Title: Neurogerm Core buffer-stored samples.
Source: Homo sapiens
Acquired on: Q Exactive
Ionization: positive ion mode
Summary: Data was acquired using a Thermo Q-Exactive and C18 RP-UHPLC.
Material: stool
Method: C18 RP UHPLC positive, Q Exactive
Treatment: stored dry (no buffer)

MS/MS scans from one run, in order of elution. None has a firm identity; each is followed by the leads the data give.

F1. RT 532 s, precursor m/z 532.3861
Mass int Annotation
57.070 29 C4H9+ (*C(C)(C)C)
59.061 3
60.056 100
71.008 4
89.060 64
90.977 32
95.072 3
121.065 29 C8H9O+
133.086 33
147.080 5 C10H11O+
158.964 31
165.091 9 C10H13O2+
177.112 4
177.157 4
226.952 9
233.191 6 C16H25O+ (*CCOc1ccc(C(C)(C)CC(C)(C)C)cc1)
277.215 14 C18H29O2+ (*CCOCCOc1ccc(C(C)(C)CC(C)(C)C)cc1)
315.183 4
403.232 15 C20H35O8+ (*c1ccc(OCCOCCOCCOCCOCCOCCOCCO)cc1)
515.358 6 C28H51O8+ loss of NH3
Call: Likely CC(C)(C)CC(C)(C)c1ccc(OCCOCCOCCOCCOCCOCCOCCO)cc1 (C28H50O8, [M+NH4]+). (p = 0.72).
Possible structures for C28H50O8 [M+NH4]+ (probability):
- CC(C)(C)CC(C)(C)c1ccc(OCCOCCOCCOCCOCCOCCOCCO)cc1, p=72%
- CCCCCCCCc1ccc(OCCOCCOCCOCCOCCOCCOCCO)cc1, p=3%
- other, p=25%

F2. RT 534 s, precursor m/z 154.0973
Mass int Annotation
72.937 5
89.002 4
95.060 100 C5H7N2+ loss of C2H5NO
112.087 29 C5H10N3+ loss of C2H2O
113.964 8
131.974 7
136.087 22 C7H10N3+ loss of H2O
154.097 50 precursor
Call: Tentatively N-Acetylhistamine, CC(=O)NCCc1c[nH]cn1 or a related isomer (C7H11N3O, [M+H]+). (p = 0.56).
Possible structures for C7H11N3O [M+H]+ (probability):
- N-Acetylhistamine, CC(=O)NCCc1c[nH]cn1, p=47%
- other, p=53%

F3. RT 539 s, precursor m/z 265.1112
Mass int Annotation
62.982 41
90.977 18
122.071 17 C6H8N3+
128.954 5
129.988 100
144.048 4 C6H10NOS+
149.082 5 C7H9N4+
197.975 4
265.111 3 precursor
Call: [M]+ of C12H17N4OS; best candidate, uncertain: Thiamine, Cc1ncc(C[n+]2csc(CCO)c2C)c(N)n1. (p = 0.62).
Possible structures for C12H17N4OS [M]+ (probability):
- Thiamine, Cc1ncc(C[n+]2csc(CCO)c2C)c(N)n1, p=62%
- other, p=38%
